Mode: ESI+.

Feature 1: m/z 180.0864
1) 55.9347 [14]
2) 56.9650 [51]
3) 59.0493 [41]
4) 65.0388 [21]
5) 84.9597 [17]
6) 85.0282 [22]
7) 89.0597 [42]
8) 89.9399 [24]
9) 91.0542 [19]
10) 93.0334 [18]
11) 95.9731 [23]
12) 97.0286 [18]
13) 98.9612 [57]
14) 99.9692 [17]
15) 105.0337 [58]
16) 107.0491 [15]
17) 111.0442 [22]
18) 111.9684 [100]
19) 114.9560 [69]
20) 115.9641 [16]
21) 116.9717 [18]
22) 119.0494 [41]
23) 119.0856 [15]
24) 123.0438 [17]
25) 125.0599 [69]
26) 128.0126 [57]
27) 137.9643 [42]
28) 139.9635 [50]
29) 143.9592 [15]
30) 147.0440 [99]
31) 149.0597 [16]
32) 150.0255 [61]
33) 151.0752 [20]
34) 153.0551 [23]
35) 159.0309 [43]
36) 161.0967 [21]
Ion formula probably C6H14NO5+. Much of the strong signal is not assigned to this ion. tR 230 s.

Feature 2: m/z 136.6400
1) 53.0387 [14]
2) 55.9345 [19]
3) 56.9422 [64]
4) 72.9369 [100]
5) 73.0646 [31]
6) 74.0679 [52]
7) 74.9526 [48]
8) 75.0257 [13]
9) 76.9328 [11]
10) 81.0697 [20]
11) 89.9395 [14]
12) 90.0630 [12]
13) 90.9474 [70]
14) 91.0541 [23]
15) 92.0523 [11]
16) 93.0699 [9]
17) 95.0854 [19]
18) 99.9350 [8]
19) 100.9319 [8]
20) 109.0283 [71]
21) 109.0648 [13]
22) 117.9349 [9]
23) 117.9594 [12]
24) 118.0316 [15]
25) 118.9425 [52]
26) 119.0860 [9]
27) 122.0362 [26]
Unassigned. tR 227 s.

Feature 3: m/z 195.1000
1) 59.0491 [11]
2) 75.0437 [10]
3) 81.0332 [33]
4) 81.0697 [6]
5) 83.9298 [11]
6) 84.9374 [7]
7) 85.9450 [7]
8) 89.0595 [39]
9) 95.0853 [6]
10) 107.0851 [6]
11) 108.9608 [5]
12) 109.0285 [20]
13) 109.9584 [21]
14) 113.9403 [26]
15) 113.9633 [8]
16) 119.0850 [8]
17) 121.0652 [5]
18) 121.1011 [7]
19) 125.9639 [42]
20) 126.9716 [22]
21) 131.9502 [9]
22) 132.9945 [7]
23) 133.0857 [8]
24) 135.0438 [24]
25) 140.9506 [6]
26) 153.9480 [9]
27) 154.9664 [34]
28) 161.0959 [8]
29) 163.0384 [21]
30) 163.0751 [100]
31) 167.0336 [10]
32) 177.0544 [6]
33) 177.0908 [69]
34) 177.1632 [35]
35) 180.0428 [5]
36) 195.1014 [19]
Small ions: 121.1011 C9H13+, 121.0652 C8H9O+, 119.0850 C9H11+, 109.0285 C6H5O2+, 107.0851 C8H11+, 95.0853 C7H11+, 89.0595 C4H9O2+, 81.0697 C6H9+, 75.0437 C3H7O2+, 59.0491 C3H7O+. tR 228 s.

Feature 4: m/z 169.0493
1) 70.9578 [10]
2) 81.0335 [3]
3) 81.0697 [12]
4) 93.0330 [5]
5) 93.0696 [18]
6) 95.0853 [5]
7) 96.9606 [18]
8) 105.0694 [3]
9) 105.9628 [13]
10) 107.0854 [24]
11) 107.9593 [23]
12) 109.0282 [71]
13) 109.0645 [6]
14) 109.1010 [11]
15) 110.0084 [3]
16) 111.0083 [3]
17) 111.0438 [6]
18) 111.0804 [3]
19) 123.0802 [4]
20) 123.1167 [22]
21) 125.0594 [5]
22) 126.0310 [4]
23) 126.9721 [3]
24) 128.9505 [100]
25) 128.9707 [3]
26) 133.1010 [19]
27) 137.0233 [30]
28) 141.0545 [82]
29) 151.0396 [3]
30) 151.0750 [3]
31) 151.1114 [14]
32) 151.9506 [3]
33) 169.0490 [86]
C8H9O4+; most likely C8H8O4 as [M+H]+. No structure assigned. tR 224 s.

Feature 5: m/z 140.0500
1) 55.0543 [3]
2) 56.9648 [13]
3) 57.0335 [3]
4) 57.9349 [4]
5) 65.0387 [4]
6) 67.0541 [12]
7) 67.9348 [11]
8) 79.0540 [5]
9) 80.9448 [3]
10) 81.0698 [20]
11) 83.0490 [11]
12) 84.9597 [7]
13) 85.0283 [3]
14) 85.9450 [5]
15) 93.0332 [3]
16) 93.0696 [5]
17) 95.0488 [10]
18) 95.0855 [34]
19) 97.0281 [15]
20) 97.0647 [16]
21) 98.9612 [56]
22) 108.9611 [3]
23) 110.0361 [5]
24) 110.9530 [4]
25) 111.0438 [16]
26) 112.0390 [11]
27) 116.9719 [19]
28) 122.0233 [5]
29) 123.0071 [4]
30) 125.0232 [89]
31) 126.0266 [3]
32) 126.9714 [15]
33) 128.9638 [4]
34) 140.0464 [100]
Unassigned. tR 223 s.

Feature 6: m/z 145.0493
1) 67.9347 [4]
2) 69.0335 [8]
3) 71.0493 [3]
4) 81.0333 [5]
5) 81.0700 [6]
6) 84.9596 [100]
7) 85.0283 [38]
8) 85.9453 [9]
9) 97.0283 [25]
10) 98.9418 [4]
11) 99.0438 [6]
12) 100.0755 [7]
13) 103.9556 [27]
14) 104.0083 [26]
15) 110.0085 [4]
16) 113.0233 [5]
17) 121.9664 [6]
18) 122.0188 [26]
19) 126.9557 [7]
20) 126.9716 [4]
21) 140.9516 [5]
Ion formula probably C6H9O4+. Much of the strong signal is not assigned to this ion. tR 222 s.

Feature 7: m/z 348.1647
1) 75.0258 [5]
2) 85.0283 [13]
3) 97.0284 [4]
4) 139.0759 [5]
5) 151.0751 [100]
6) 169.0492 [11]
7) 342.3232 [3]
[M+NH4]+ of C15H22O8; probably COc1cc(CCO)ccc1OC1OC(CO)C(O)C(O)C1O or a near isomer. Likely class: Organooxygen compounds. tR 229 s.
Peak formulas, by exact mass: 169.0492 C8H9O4+ (loss of C7H17NO4); 151.0751 C9H11O2+ (loss of C6H15NO6); 139.0759 C8H11O2+; 97.0284 C5H5O2+; 85.0283 C4H5O2+
Possible structures for C15H22O8 [M+NH4]+ (probability): COc1cc(CCO)ccc1OC1OC(CO)C(O)C(O)C1O, p=6%; COc1cc(CCOC2OC(CO)C(O)C(O)C2O)ccc1O, p=6%; COc1ccc(CCO)cc1OC1OC(CO)C(O)C(O)C1O (in silico), p=3%; not listed, p=85%

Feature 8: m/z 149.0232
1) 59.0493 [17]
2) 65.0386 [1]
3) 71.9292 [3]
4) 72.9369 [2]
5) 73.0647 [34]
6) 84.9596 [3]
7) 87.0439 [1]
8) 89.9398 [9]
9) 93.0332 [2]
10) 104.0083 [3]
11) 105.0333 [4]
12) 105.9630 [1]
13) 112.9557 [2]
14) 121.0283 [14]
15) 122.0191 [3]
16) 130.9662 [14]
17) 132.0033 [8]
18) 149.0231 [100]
Ion formula probably C8H5O3+. May be an in-source fragment. tR 230 s.

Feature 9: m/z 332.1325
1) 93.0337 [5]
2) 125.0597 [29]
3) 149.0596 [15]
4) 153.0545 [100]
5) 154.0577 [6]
Small ions: 153.0545 C8H9O3+, 125.0597 C7H9O2+. tR 222 s.

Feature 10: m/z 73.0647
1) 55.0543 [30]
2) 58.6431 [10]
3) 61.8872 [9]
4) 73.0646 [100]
C4H9O+; most likely C4H8O as [M+H]+. No structure assigned. Likely class: Organooxygen compounds. A better scan would help confirm this. tR 229 s.
Peak formulas, by exact mass: 73.0646 precursor; 55.0543 C4H7+ (loss of H2O)
Possible structures for C4H8O [M+H]+ (probability): 2-methylpropanal, CC(C)C=O, p=26%; Butanone, CCC(C)=O, p=14%; Butanal, CCCC=O, p=13%; not listed, p=47%

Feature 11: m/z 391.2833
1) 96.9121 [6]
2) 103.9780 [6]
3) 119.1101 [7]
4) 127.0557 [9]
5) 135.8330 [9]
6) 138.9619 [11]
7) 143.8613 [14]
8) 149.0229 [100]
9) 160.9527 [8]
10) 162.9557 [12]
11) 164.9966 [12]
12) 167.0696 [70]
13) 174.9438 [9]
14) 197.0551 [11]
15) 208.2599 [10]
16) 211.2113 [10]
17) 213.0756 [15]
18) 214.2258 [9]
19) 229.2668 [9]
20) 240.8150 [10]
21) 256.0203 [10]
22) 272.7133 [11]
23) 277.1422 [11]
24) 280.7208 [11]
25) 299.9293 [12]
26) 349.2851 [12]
Ion formula probably C24H39O4+. Likely class: Benzene and substituted derivatives. tR 227 s.
Peak formulas, by exact mass: 277.1422 C16H21O4+ (loss of C8H18); 167.0696 C9H11O3+; 149.0229 C8H5O3+

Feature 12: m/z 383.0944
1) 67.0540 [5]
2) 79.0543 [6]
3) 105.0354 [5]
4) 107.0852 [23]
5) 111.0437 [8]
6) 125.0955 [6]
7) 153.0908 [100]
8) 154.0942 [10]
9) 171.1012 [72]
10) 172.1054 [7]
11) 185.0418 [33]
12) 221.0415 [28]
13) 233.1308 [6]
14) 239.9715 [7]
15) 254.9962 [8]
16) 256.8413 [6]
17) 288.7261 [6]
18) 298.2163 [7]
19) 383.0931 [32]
Ion formula probably C15H20NaO10+. tR 229 s.
Peak formulas, by exact mass: 383.0931 precursor; 221.0415 C9H10NaO5+ (loss of C6H10O5); 185.0418 C6H10NaO5+ (loss of C9H10O5); 171.1012 C9H15O3+; 153.0908 C9H13O2+; 125.0955 C8H13O+; 111.0437 C6H7O2+; 107.0852 C8H11+; 79.0543 C6H7+; 67.0540 C5H7+

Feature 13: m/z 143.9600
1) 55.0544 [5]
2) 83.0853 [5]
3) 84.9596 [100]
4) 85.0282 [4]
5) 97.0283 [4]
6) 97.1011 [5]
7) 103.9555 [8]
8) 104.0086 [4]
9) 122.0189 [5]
No annotation. tR 226 s.

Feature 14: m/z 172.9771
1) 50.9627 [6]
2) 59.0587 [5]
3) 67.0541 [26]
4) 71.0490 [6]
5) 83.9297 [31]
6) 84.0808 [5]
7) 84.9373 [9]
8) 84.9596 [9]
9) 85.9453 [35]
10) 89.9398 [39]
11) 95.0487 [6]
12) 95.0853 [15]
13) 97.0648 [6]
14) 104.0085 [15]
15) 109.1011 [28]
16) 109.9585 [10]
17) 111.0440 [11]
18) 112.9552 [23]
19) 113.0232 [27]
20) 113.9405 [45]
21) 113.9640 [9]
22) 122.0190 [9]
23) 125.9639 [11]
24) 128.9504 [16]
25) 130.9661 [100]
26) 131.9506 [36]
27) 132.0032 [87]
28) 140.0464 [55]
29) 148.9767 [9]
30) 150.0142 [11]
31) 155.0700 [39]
Likely iron adduct ion: FeC4H7NO3+. tR 221 s.

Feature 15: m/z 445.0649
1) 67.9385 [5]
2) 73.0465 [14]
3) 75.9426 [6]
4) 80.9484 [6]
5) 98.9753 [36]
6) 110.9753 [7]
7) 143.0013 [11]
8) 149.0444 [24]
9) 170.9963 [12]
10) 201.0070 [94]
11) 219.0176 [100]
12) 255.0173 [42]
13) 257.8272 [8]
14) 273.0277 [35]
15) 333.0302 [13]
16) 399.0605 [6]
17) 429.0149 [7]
Ranked ion formulas (unconfirmed): C14H23O12P2+, score 0.43; C15H17N4O10S+, score 0.26. tR 220 s.

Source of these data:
Organisms in the study include: Bacteria, Fungi
Instrument: Q Exactive Plus
Run details: material: wood shavings extract; method: reverse phase LC-MS/MS, Q Exactive Plus; extract: 50% methanol soak
Project: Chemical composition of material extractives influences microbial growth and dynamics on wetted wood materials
